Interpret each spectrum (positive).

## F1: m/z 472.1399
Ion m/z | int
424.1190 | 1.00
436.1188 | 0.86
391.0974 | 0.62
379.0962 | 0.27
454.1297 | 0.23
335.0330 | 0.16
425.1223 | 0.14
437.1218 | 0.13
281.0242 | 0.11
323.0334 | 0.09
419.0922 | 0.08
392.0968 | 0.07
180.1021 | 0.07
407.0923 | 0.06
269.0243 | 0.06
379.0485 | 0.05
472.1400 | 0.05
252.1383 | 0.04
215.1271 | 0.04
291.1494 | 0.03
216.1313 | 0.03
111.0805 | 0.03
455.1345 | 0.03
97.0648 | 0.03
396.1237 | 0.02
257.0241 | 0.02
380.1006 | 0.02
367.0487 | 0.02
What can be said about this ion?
Neutral losses: H2O to 454.1297, 2 H2O to 436.1188. Eluted at 4.1 min.

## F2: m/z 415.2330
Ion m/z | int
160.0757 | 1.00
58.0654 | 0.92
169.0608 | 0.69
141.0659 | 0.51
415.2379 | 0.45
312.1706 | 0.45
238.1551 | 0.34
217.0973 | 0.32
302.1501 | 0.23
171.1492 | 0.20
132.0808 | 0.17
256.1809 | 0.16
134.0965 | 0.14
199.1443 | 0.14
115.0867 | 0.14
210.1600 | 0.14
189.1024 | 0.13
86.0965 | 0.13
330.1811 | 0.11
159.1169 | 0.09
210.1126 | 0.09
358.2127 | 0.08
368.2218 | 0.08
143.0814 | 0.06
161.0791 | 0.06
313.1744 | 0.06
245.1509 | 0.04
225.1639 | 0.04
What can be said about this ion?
Tentatively Tentoxin, CC(C)CC1NC(=O)C(C)N(C)C(=O)CNC(=O)C(=Cc2ccccc2)N(C)C1=O or a related isomer (C22H30N4O4, [M+H]+). Class: Carboxylic acids and derivatives. Eluted at 4.1 min.
Structure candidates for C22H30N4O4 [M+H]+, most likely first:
67% Tentoxin, CC(C)CC1NC(=O)C(C)N(C)C(=O)CNC(=O)C(=Cc2ccccc2)N(C)C1=O
33% none of these
Annotated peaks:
58.0654 C3H8N+
86.0965 C5H12N+
115.0867 C5H11N2O+
132.0808 C9H10N+
134.0965 C9H12N+
141.0659 C6H9N2O2+
143.0814 C6H11N2O2+
159.1169 C12H15+
160.0757 C10H10NO+
169.0608 C7H9N2O3+
171.1492 C9H19N2O+
189.1024 C11H13N2O+
199.1443 C10H19N2O2+
210.1126 C11H16NO3+
210.1600 C11H20N3O+
217.0973 C12H13N2O2+
238.1551 C12H20N3O2+
256.1809 C16H22N3+
302.1501 C16H20N3O3+
312.1706 C18H22N3O2+
330.1811 C18H24N3O3+
358.2127 C20H28N3O3+
415.2379 C22H31N4O4+ (precursor)

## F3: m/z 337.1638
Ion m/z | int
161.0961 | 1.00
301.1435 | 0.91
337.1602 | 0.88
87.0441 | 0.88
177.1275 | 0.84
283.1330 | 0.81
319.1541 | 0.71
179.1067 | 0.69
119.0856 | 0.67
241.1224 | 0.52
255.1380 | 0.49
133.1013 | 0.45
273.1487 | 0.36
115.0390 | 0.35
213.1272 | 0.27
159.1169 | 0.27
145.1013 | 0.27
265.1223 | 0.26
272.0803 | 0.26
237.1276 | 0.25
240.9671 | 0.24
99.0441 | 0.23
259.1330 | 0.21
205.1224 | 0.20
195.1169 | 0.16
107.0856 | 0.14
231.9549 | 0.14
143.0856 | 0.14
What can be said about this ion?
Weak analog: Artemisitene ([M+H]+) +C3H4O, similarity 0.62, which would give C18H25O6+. Tentative formulas, best first: C18H25O6+ (93% of fragment height). The first would be C18H24O6 as [M+H]+. Under C18H25O6+: assigned ions: 319.1541 C18H23O5+, 301.1435 C18H21O4+, 283.1330 C18H19O3+, 273.1487 C17H21O3+, 265.1223 C18H17O2+, 259.1330 C16H19O3+, 255.1380 C17H19O2+, 241.1224 C16H17O2+, 237.1276 C17H17O+, 213.1272 C15H17O+, 205.1224 C13H17O2+, 195.1169 C15H15+, 179.1067 C11H15O2+, 177.1275 C12H17O+, 161.0961 C11H13O+, 159.1169 C12H15+, 145.1013 C11H13+, 143.0856 C11H11+, 133.1013 C10H13+, 119.0856 C9H11+, 115.0390 C5H7O3+, 107.0856 C8H11+, 99.0441 C5H7O2+, 87.0441 C4H7O2+. Neutral losses: H2O to 319.1541, 2 H2O to 301.1435, 3 H2O to 283.1330, CH2O2 + H2O to 273.1487. Eluted at 4.1 min.

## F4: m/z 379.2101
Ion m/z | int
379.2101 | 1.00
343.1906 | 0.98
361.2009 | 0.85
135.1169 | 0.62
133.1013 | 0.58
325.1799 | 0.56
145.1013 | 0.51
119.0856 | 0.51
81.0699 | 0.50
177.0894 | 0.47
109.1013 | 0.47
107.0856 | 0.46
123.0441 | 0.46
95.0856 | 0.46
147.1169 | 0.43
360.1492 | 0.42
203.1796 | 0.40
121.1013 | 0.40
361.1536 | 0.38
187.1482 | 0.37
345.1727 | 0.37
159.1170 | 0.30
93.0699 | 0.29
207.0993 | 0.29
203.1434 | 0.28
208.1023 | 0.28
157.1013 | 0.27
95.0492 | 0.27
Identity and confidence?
Best ion formula, uncertain: C21H31O6+. A better scan would help confirm this. Eluted at 4.1 min.
Annotated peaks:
81.0699 C6H9+
93.0699 C7H9+
95.0492 C6H7O+
95.0856 C7H11+
107.0856 C8H11+
109.1013 C8H13+
119.0856 C9H11+
123.0441 C7H7O2+
133.1013 C10H13+
135.1169 C10H15+
145.1013 C11H13+
147.1169 C11H15+
157.1013 C12H13+
159.1170 C12H15+
187.1482 C14H19+
203.1434 C14H19O+
203.1796 C15H23+
325.1799 C21H25O3+
343.1906 C21H27O4+
361.2009 C21H29O5+
379.2101 C21H31O6+ (precursor)

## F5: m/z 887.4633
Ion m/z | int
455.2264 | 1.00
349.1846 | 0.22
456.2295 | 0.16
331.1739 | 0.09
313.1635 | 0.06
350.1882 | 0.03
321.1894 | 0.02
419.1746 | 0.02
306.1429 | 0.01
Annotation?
Tentatively CC(C)CC1NC(=O)C(C)N(C)C(=O)CNC(=O)C(C(O)c2ccccc2)N(C)C1=O or a related isomer (C22H32N4O5, [2M+Na]+). Class: Carboxylic acids and derivatives. Another ion of the same compound would help confirm this. Eluted at 4.1 min.
Annotated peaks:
313.1635 C15H22N4NaO2+

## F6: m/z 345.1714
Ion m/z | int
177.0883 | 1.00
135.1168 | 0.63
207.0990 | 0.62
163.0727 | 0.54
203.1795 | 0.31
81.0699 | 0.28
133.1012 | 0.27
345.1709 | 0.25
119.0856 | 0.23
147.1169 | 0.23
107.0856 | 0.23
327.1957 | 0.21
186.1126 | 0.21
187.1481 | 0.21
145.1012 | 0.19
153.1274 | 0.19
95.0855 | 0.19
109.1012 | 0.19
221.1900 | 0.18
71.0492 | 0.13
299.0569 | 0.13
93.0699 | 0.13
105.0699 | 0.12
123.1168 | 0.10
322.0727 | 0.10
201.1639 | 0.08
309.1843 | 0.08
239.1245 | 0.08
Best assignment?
Fragments with one fitting formula: 153.1274 C10H17O+, 147.1169 C11H15+, 145.1012 C11H13+, 135.1168 C10H15+, 133.1012 C10H13+, 123.1168 C9H15+, 119.0856 C9H11+, 109.1012 C8H13+, 107.0856 C8H11+, 105.0699 C8H9+, 95.0855 C7H11+, 93.0699 C7H9+, 81.0699 C6H9+, 71.0492 C4H7O+. Eluted at 4.2 min.

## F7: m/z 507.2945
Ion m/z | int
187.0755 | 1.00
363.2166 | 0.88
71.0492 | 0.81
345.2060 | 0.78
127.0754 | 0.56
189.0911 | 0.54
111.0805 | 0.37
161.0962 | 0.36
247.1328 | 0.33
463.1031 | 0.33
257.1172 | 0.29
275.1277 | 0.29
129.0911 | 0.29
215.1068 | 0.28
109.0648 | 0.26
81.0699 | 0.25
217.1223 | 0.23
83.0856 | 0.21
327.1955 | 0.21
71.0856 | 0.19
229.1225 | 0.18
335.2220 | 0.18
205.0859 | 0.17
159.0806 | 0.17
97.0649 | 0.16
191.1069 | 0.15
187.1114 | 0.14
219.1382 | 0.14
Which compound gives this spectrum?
Best ion formula, uncertain: C28H43O8+. Eluted at 4.2 min.
Annotated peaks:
71.0492 C4H7O+
71.0856 C5H11+
81.0699 C6H9+
83.0856 C6H11+
97.0649 C6H9O+
109.0648 C7H9O+
111.0805 C7H11O+
127.0754 C7H11O2+
129.0911 C7H13O2+
159.0806 C11H11O+
161.0962 C11H13O+
187.0755 C12H11O2+
187.1114 C13H15O+
189.0911 C12H13O2+
191.1069 C12H15O2+
205.0859 C12H13O3+
215.1068 C14H15O2+
217.1223 C14H17O2+
219.1382 C14H19O2+
229.1225 C15H17O2+
247.1328 C15H19O3+
257.1172 C16H17O3+
275.1277 C16H19O4+
327.1955 C21H27O3+
335.2220 C20H31O4+
345.2060 C21H29O4+
363.2166 C21H31O5+

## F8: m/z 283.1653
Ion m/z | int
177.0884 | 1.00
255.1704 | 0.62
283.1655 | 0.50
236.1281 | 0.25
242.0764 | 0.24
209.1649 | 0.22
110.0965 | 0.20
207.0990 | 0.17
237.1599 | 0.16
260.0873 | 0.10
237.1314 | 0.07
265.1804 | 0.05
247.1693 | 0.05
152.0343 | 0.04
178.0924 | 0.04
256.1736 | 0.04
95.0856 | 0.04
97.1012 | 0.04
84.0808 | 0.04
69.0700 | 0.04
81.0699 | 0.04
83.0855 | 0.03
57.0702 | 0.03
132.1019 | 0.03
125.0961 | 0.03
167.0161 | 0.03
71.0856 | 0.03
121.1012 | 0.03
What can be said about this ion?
The ion is C14H23N2O4+. A better scan would help confirm this. Eluted at 4.2 min.

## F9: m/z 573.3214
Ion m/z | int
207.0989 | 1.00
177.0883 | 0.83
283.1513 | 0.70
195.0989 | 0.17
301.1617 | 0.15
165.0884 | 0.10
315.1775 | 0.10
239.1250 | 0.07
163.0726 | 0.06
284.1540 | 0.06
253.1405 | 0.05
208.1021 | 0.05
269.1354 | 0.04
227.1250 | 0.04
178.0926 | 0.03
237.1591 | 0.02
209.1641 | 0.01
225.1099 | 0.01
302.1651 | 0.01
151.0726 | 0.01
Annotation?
Best ion formula, uncertain: C36H45O6+. Another ion of the same compound would help confirm this. Much of the strong signal is not assigned to this ion. Eluted at 4.2 min.

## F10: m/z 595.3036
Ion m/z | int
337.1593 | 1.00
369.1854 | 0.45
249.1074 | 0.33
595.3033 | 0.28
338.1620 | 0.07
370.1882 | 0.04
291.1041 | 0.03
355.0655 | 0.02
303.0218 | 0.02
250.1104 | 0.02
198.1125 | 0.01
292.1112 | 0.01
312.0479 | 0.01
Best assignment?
Best ion formula, uncertain: C36H44NaO6+. Another ion of the same compound would help confirm this. Eluted at 4.2 min.
Annotated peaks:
337.1593 C25H21O+
369.1854 C26H25O2+
595.3033 C36H44NaO6+ (precursor)

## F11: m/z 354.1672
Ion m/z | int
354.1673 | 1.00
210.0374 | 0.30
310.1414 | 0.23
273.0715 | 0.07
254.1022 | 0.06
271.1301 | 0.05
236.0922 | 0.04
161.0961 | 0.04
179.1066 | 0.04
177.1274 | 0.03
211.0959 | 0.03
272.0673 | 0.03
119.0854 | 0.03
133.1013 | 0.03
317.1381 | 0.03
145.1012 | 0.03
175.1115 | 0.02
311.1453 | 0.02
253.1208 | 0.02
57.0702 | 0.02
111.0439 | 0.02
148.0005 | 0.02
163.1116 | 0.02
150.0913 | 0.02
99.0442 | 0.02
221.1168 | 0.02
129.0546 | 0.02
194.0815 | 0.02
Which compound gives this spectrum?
Likely formula C19H25NO4 ([M+Na]+, ion C19H25NNaO4+). Eluted at 4.2 min.
Annotated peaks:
57.0702 C4H9+
99.0442 C5H7O2+
111.0439 C6H7O2+
119.0854 C9H11+
129.0546 C6H9O3+
133.1013 C10H13+
145.1012 C11H13+
148.0005 C5H3NNaO3+
150.0913 C9H12NO+
161.0961 C11H13O+
163.1116 C11H15O+
175.1115 C12H15O+
177.1274 C12H17O+
179.1066 C11H15O2+
194.0815 C10H12NO3+
211.0959 C11H15O4+
221.1168 C13H17O3+
236.0922 C12H14NO4+
253.1208 C15H18NaO2+
271.1301 C15H20NaO3+
310.1414 C17H21NNaO3+
354.1673 C19H25NNaO4+ (precursor)

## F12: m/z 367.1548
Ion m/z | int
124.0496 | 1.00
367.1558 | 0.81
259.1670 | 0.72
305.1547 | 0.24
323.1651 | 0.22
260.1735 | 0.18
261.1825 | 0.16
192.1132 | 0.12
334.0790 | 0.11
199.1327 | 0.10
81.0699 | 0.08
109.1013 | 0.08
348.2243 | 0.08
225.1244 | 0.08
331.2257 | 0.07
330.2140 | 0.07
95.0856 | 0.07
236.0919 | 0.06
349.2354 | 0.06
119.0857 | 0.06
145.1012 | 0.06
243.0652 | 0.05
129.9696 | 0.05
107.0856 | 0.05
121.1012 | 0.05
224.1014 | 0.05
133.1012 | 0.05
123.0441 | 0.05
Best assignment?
Neutral losses: CO2 to 323.1651. Fragments with one fitting formula: 145.1012 C11H13+, 119.0857 C9H11+, 109.1013 C8H13+, 107.0856 C8H11+, 95.0856 C7H11+, 81.0699 C6H9+. Eluted at 4.2 min.

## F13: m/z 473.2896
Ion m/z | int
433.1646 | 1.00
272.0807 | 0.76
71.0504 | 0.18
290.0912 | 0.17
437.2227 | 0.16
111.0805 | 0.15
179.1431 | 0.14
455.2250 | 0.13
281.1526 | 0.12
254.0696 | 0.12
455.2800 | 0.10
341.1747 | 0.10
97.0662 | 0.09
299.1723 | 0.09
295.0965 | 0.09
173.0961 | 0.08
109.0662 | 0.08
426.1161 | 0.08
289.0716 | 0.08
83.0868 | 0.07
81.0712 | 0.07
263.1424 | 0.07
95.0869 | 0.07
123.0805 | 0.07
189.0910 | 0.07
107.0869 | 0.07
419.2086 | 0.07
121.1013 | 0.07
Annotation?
The ion is C28H41O6+. A better scan would help confirm this. Much of the strong signal is not assigned to this ion. Eluted at 4.2 min.

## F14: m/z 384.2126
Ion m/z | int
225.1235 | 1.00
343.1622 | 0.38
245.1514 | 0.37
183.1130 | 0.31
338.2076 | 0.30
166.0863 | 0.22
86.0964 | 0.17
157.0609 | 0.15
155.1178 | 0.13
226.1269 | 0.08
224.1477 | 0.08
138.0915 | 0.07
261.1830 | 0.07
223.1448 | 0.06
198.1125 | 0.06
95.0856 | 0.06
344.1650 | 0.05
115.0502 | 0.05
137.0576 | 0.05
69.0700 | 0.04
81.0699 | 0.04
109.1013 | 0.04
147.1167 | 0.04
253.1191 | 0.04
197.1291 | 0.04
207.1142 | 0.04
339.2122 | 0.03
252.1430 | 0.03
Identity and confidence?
Neutral losses: CH2O2 to 338.2076. Fragments with one fitting formula: 157.0609 C6H9N2O3+, 155.1178 C8H15N2O+, 138.0915 C8H12NO+, 95.0856 C7H11+, 86.0964 C5H12N+. Commonly read as 86.0964 (leucine or isoleucine immonium), though other structures fit. Eluted at 4.2 min.

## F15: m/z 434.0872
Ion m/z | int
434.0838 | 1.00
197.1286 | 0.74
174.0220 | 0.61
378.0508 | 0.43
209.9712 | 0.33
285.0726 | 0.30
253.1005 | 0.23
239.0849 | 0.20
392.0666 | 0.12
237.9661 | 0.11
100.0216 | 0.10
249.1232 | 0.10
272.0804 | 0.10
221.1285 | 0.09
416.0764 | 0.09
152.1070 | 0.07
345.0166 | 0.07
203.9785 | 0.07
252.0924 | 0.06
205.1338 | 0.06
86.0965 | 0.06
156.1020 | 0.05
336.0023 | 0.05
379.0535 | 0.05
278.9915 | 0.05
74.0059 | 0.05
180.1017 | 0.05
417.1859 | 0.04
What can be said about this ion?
Neutral losses: H2O to 416.0764. Fragments with one fitting formula: 156.1020 C8H14NO2+, 152.1070 C9H14NO+, 86.0965 C5H12N+. Eluted at 4.2 min.

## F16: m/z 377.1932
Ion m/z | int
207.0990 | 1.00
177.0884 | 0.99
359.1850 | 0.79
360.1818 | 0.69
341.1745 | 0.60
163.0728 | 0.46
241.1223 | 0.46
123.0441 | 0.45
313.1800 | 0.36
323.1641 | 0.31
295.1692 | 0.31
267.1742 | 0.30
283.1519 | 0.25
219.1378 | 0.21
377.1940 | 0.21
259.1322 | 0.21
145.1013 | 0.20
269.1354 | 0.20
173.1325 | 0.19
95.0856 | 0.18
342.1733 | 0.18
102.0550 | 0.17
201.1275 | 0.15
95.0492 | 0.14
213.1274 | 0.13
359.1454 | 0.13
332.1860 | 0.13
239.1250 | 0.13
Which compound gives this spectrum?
Best ion formula, uncertain: C19H30NaO6+. Another ion of the same compound would help confirm this. Eluted at 4.2 min.
Annotated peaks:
95.0492 C6H7O+
95.0856 C7H11+
123.0441 C7H7O2+
145.1013 C11H13+
163.0728 C8H12NaO2+
173.1325 C13H17+
177.0884 C9H14NaO2+
201.1275 C14H17O+
207.0990 C10H16NaO3+
219.1378 C14H19O2+
239.1250 C11H20NaO4+
241.1223 C16H17O2+
259.1322 C16H19O3+
269.1354 C12H22NaO5+
283.1519 C13H24NaO5+
377.1940 C19H30NaO6+ (precursor)

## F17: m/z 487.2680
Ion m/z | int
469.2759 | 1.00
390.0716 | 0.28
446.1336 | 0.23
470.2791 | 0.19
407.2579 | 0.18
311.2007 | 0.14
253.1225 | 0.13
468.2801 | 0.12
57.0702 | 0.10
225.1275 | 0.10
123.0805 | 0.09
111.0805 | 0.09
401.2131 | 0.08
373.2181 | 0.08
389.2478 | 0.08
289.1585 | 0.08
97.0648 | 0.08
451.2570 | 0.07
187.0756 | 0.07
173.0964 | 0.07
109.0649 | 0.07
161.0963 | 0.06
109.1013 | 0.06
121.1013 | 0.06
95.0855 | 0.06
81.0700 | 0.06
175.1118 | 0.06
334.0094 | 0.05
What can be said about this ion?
Best ion formula, uncertain: C28H39O7+. A better scan would help confirm this. Much of the strong signal is not assigned to this ion. Eluted at 4.2 min.

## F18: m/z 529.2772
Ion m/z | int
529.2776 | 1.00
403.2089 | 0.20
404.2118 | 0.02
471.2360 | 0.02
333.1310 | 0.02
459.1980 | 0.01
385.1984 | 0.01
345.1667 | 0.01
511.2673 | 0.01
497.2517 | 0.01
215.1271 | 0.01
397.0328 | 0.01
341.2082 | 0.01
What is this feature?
Likely formula C28H42O8 ([M+Na]+, ion C28H42NaO8+). Eluted at 4.3 min.
Annotated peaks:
215.1271 C11H19O4+
333.1310 C16H22NaO6+
345.1667 C18H26NaO5+
385.1984 C21H30NaO5+
403.2089 C21H32NaO6+
459.1980 C23H32NaO8+
471.2360 C25H36NaO7+
497.2517 C27H38NaO7+
511.2673 C28H40NaO7+
529.2776 C28H42NaO8+ (precursor)

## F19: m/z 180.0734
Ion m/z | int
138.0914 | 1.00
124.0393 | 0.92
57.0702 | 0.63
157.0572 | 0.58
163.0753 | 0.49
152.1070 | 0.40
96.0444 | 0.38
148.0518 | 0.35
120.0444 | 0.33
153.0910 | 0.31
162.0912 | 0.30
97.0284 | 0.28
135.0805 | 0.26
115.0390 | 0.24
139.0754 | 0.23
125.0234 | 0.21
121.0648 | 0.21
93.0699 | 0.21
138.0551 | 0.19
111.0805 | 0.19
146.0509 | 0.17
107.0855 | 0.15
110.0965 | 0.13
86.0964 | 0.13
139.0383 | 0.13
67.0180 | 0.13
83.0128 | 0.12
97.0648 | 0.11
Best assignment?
Fragments with one fitting formula: 107.0855 C8H11+, 97.0284 C5H5O2+, 96.0444 C5H6NO+, 83.0128 C4H3O2+, 67.0180 C4H3O+, 57.0702 C4H9+. Eluted at 4.3 min.

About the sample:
Species: Alternaria
Instrument: Q Exactive
Material: fungal culture extract
Extract: ethyl acetate
Method: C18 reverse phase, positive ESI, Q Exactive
Time: 3 weeks
Dataset: Chemical and Genetic Fungal Diversity
